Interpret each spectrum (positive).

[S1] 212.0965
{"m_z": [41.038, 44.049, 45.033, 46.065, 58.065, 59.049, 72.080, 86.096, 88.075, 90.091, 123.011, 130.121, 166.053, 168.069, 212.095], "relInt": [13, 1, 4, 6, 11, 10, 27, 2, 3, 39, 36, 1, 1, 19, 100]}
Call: Ion formula C7H18NO4S+; adduct and structure open. Class: Organic sulfonic acids and derivatives. Retention time: 18.3 min.
Annotated peaks: m/z 41.038 C3H5+ loss of C4H13NO4S | m/z 45.033 C2H5O+ loss of C5H13NO3S | m/z 46.065 C2H8N+ loss of C5H10O4S | m/z 58.065 C3H8N+ loss of C4H10O4S | m/z 59.049 C3H7O+ loss of C4H11NO3S | m/z 72.080 C4H10N+ loss of C3H8O4S | m/z 86.096 C5H12N+ loss of C2H6O4S | m/z 88.075 C4H10NO+ loss of C3H8O3S | m/z 90.091 C4H12NO+ loss of C3H6O3S | m/z 123.011 C3H7O3S+ loss of C4H11NO | m/z 168.069 C5H14NO3S+ loss of C2H4O | m/z 212.095 C7H18NO4S+ (precursor)
Structure candidates for C7H17NO4S [M+H]+, most likely first: C[N+](C)(CCO)CCCS(=O)(=O)[O-] (0.30) | none of these (0.70)

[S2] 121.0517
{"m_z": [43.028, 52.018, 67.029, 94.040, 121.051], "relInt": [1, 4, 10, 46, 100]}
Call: [M+H]+ of C5H4N4, probably Purine, c1ncc2nc[nH]c2n1. Retention time: 18.6 min.
Annotated peaks: m/z 52.018 C3H2N+ loss of C2H3N3 | m/z 67.029 C3H3N2+ loss of C2H2N2 | m/z 94.040 C4H4N3+ loss of HCN | m/z 121.051 C5H5N4+ (precursor)
Structure candidates for C5H4N4 [M+H]+, most likely first: Purine, c1ncc2nc[nH]c2n1 (0.86) | none of these (0.14)

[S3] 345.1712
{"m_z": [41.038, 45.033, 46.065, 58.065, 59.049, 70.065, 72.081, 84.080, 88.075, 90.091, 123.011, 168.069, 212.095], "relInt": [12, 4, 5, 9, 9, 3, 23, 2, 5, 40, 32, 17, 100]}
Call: Small ions: 90.091 C4H12NO+, 72.081 C4H10N+, 59.049 C3H7O+, 58.065 C3H8N+, 46.065 C2H8N+. Retention time: 18.5 min.

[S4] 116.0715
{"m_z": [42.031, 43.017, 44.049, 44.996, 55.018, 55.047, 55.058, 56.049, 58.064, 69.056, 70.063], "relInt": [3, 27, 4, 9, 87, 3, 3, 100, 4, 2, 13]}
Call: Ion C5H10NO2+, likely [M+H]+ of C5H9NO2; structure open. Retention time: 18.4 min.
Annotated peaks: m/z 43.017 C2H3O+ loss of C3H7NO | m/z 55.018 C3H3O+ loss of C2H7NO | m/z 56.049 C3H6N+ loss of C2H4O2
Structure candidates for C5H9NO2 [M+H]+, most likely first: 5-(aminomethyl)oxolan-2-one, NCC1CCC(=O)O1 (0.05) | 6-aminooxan-2-one, NC1CCCC(=O)O1 (0.05) | none of these (0.90)

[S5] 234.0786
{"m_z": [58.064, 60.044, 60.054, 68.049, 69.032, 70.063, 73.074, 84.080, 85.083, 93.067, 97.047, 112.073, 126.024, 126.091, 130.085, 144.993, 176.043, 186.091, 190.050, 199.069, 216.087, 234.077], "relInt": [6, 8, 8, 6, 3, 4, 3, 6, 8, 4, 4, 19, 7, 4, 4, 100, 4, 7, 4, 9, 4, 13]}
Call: Tentative composition C7H17NNaO4S+. Class: Organic sulfonic acids and derivatives. Retention time: 18.9 min.
Annotated peaks: m/z 60.044 C2H6NO+ loss of C5H11NaO3S | m/z 68.049 C4H6N+ loss of C3H11NaO4S | m/z 84.080 C5H10N+ loss of C2H7NaO4S | m/z 112.073 C4H11NNaO+ loss of C3H6O3S | m/z 126.091 C7H12NO+ loss of H5NaO3S | m/z 144.993 C3H6NaO3S+ loss of C4H11NO | m/z 234.077 C7H17NNaO4S+ (precursor)
Structure candidates for C7H17NO4S [M+Na]+, most likely first: C[N+](C)(CCO)CCCS(=O)(=O)[O-] (0.34) | none of these (0.66)

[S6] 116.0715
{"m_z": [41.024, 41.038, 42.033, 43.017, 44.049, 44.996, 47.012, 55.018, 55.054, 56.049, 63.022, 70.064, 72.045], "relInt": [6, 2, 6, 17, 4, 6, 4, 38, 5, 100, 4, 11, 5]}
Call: Ion C5H10NO2+, likely [M+H]+ of C5H9NO2; structure open. Retention time: 18.4 min.
Annotated peaks: m/z 42.033 C2H4N+ loss of C3H6O2 | m/z 44.049 C2H6N+ loss of C3H4O2 | m/z 44.996 CHO2+ loss of C4H9N | m/z 55.018 C3H3O+ loss of C2H7NO | m/z 55.054 C4H7+ loss of CH3NO2 | m/z 56.049 C3H6N+ loss of C2H4O2 | m/z 72.045 C3H6NO+ loss of C2H4O
Structure candidates for C5H9NO2 [M+H]+, most likely first: 5-(aminomethyl)oxolan-2-one, NCC1CCC(=O)O1 (0.05) | 6-aminooxan-2-one, NC1CCCC(=O)O1 (0.05) | none of these (0.90)

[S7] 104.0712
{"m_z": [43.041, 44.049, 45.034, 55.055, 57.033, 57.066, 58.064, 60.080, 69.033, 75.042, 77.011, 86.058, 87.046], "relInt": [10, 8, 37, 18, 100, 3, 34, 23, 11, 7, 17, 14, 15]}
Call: [M+H]+ of C4H9NO2; probably 3-aminoisobutanoic acid, CC(CN)C(=O)O or a near isomer. Class: Carboxylic acids and derivatives. Retention time: 18.9 min.
Annotated peaks: m/z 44.049 C2H6N+ loss of C2H4O2 | m/z 45.034 C2H5O+ loss of C2H5NO | m/z 57.033 C3H5O+ loss of CH5NO | m/z 58.064 C3H8N+ loss of CH2O2 | m/z 69.033 C4H5O+ loss of H2O + NH3
Structure candidates for C4H9NO2 [M+H]+, most likely first: 3-aminoisobutanoic acid, CC(CN)C(=O)O (0.42) | none of these (0.58)

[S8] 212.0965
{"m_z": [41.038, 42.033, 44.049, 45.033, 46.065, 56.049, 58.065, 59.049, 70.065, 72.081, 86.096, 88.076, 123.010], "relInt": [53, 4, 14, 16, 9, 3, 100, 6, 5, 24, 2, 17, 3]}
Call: [M]+ of C7H18NO4S, probably C[N+](C)(CCO)CCCS(=O)(=O)[O-]. Class: Organic sulfonic acids and derivatives. Retention time: 18.7 min.
Annotated peaks: m/z 41.038 C3H5+ loss of C4H13NO4S | m/z 42.033 C2H4N+ loss of C5H14O4S | m/z 44.049 C2H6N+ loss of C5H12O4S | m/z 45.033 C2H5O+ loss of C5H13NO3S | m/z 46.065 C2H8N+ loss of C5H10O4S | m/z 58.065 C3H8N+ dimethyliminium | m/z 59.049 C3H7O+ loss of C4H11NO3S | m/z 70.065 C4H8N+ loss of C3H10O4S | m/z 72.081 C4H10N+ loss of C3H8O4S | m/z 88.076 C4H10NO+ loss of C3H8O3S
Structure candidates for C7H17NO4S [M]+, most likely first: C[N+](C)(CCO)CCCS(=O)(=O)[O-] (0.81) | none of these (0.19)

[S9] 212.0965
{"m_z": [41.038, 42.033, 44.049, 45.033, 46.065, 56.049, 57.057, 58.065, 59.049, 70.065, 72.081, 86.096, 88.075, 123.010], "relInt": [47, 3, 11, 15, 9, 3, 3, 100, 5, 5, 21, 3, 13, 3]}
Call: [M]+ of C7H18NO4S, probably C[N+](C)(CCO)CCCS(=O)(=O)[O-]. Class: Organic sulfonic acids and derivatives. Retention time: 18.8 min.
Annotated peaks: m/z 41.038 C3H5+ loss of C4H13NO4S | m/z 44.049 C2H6N+ loss of C5H12O4S | m/z 45.033 C2H5O+ loss of C5H13NO3S | m/z 46.065 C2H8N+ loss of C5H10O4S | m/z 58.065 C3H8N+ dimethyliminium | m/z 59.049 C3H7O+ loss of C4H11NO3S | m/z 70.065 C4H8N+ loss of C3H10O4S | m/z 72.081 C4H10N+ loss of C3H8O4S | m/z 88.075 C4H10NO+ loss of C3H8O3S
Structure candidates for C7H17NO4S [M]+, most likely first: C[N+](C)(CCO)CCCS(=O)(=O)[O-] (0.81) | none of these (0.19)

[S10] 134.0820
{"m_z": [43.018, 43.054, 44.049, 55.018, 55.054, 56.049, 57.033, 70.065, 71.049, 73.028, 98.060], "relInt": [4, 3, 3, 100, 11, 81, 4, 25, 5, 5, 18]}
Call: [M+H]+ of C5H11NO3; best candidate, uncertain: 5-amino-4-hydroxypentanoic acid, NCC(O)CCC(=O)O. Class: Carboxylic acids and derivatives. Retention time: 18.4 min.
Annotated peaks: m/z 55.018 C3H3O+ loss of C2H9NO2 | m/z 55.054 C4H7+ loss of CH5NO3 | m/z 56.049 C3H6N+ loss of C2H6O3 | m/z 70.065 C4H8N+ loss of CH2O2 + H2O | m/z 71.049 C4H7O+ loss of CH5NO2 | m/z 73.028 C3H5O2+ loss of C2H7NO | m/z 98.060 C5H8NO+ loss of 2 H2O
Structure candidates for C5H11NO3 [M+H]+, most likely first: 5-amino-4-hydroxypentanoic acid, NCC(O)CCC(=O)O (0.52) | 5-amino-5-hydroxypentanoic acid, NC(O)CCCC(=O)O (0.21) | 4-amino-4-hydroxy-3-methylbutanoic acid, CC(CC(=O)O)C(N)O (0.04) | none of these (0.23)

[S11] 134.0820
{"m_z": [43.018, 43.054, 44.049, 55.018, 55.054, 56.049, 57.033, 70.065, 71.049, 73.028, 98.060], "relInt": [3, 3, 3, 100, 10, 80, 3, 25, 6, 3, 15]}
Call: [M+H]+ of C5H11NO3; best candidate, uncertain: 5-amino-4-hydroxypentanoic acid, NCC(O)CCC(=O)O. Class: Carboxylic acids and derivatives. Retention time: 18.5 min.
Annotated peaks: m/z 55.018 C3H3O+ loss of C2H9NO2 | m/z 55.054 C4H7+ loss of CH5NO3 | m/z 56.049 C3H6N+ loss of C2H6O3 | m/z 70.065 C4H8N+ loss of CH2O2 + H2O | m/z 71.049 C4H7O+ loss of CH5NO2 | m/z 98.060 C5H8NO+ loss of 2 H2O
Structure candidates for C5H11NO3 [M+H]+, most likely first: 5-amino-4-hydroxypentanoic acid, NCC(O)CCC(=O)O (0.52) | 5-amino-5-hydroxypentanoic acid, NC(O)CCCC(=O)O (0.21) | 4-amino-4-hydroxy-3-methylbutanoic acid, CC(CC(=O)O)C(N)O (0.04) | none of these (0.23)

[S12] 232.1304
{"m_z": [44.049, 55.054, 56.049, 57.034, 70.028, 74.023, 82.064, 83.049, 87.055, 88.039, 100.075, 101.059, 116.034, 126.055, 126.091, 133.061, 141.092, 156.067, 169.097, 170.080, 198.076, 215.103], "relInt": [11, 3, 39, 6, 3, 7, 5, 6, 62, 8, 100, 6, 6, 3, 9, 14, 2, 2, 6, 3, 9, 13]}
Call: [M+H]+ of C9H17N3O4; best candidate, uncertain: 4-amino-2-(5-aminopentanoylamino)-4-oxobutanoic acid, NCCCCC(=O)NC(CC(N)=O)C(=O)O. Class: Carboxylic acids and derivatives. Retention time: 18.8 min.
Annotated peaks: m/z 44.049 C2H6N+ loss of C7H12N2O4 | m/z 56.049 C3H6N+ loss of C6H12N2O4 | m/z 57.034 C3H5O+ loss of C6H13N3O3 | m/z 74.023 C2H4NO2+ loss of C7H14N2O2 | m/z 82.064 C5H8N+ loss of C4H10N2O4 | m/z 83.049 C5H7O+ loss of C4H11N3O3 | m/z 87.055 C3H7N2O+ loss of C6H11NO3 | m/z 88.039 C3H6NO2+ loss of C6H12N2O2 | m/z 100.075 C5H10NO+ loss of C4H8N2O3 | m/z 101.059 C5H9O2+ loss of C4H9N3O2 | m/z 116.034 C4H6NO3+ loss of C5H12N2O | m/z 126.091 C7H12NO+ loss of C2H6N2O3 | m/z 133.061 C4H9N2O3+ loss of C5H9NO | m/z 169.097 C8H13N2O2+ loss of CH5NO2 | m/z 215.103 C9H15N2O4+ loss of NH3
Structure candidates for C9H17N3O4 [M+H]+, most likely first: 4-amino-2-(5-aminopentanoylamino)-4-oxobutanoic acid, NCCCCC(=O)NC(CC(N)=O)C(=O)O (0.68) | none of these (0.32)

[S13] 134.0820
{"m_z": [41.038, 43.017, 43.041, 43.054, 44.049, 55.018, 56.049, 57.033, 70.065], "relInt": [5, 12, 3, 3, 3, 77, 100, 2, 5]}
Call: [M+H]+ of C5H11NO3; best candidate, uncertain: 5-amino-4-hydroxypentanoic acid, NCC(O)CCC(=O)O. Class: Carboxylic acids and derivatives. Retention time: 18.4 min.
Annotated peaks: m/z 41.038 C3H5+ loss of C2H7NO3 | m/z 43.017 C2H3O+ loss of C3H9NO2 | m/z 55.018 C3H3O+ loss of C2H9NO2 | m/z 56.049 C3H6N+ loss of C2H6O3 | m/z 70.065 C4H8N+ loss of CH2O2 + H2O
Structure candidates for C5H11NO3 [M+H]+, most likely first: 5-amino-4-hydroxypentanoic acid, NCC(O)CCC(=O)O (0.51) | 5-amino-5-hydroxypentanoic acid, NC(O)CCCC(=O)O (0.21) | 4-amino-4-hydroxy-3-methylbutanoic acid, CC(CC(=O)O)C(N)O (0.04) | none of these (0.24)

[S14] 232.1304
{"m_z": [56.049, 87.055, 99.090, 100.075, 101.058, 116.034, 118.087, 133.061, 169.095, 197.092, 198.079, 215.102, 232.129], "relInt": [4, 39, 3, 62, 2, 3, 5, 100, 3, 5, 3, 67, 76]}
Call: [M+H]+ of C9H17N3O4; best candidate, uncertain: 4-amino-2-(5-aminopentanoylamino)-4-oxobutanoic acid, NCCCCC(=O)NC(CC(N)=O)C(=O)O. Class: Carboxylic acids and derivatives. Retention time: 18.8 min.
Annotated peaks: m/z 87.055 C3H7N2O+ loss of C6H11NO3 | m/z 100.075 C5H10NO+ loss of C4H8N2O3 | m/z 133.061 C4H9N2O3+ loss of C5H9NO | m/z 197.092 C9H13N2O3+ loss of H2O + NH3 | m/z 215.102 C9H15N2O4+ loss of NH3 | m/z 232.129 C9H18N3O4+ (precursor)
Structure candidates for C9H17N3O4 [M+H]+, most likely first: 4-amino-2-(5-aminopentanoylamino)-4-oxobutanoic acid, NCCCCC(=O)NC(CC(N)=O)C(=O)O (0.55) | 4-amino-2-(4-aminopentanoylamino)-4-oxobutanoic acid, CC(N)CCC(=O)NC(CC(N)=O)C(=O)O (0.07) | none of these (0.38)

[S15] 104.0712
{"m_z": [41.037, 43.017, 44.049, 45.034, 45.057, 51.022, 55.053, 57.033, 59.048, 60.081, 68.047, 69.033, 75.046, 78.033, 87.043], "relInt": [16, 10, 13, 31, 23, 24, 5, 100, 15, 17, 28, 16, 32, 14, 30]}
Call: Ion C4H10NO2+, likely [M+H]+ of C4H9NO2; structure open. Retention time: 18.8 min.
Annotated peaks: m/z 43.017 C2H3O+ loss of C2H7NO | m/z 44.049 C2H6N+ loss of C2H4O2 | m/z 45.034 C2H5O+ loss of C2H5NO | m/z 57.033 C3H5O+ loss of CH5NO | m/z 60.081 C3H10N+ loss of CO2 | m/z 69.033 C4H5O+ loss of H2O + NH3 | m/z 87.043 C4H7O2+ loss of NH3

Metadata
Sample origin: Mus musculus
Instrument: Agilent 6545 series quadrupole
Strain: C57BL/6
Material: feces
Time: day 5
Mouse group: B
Dataset: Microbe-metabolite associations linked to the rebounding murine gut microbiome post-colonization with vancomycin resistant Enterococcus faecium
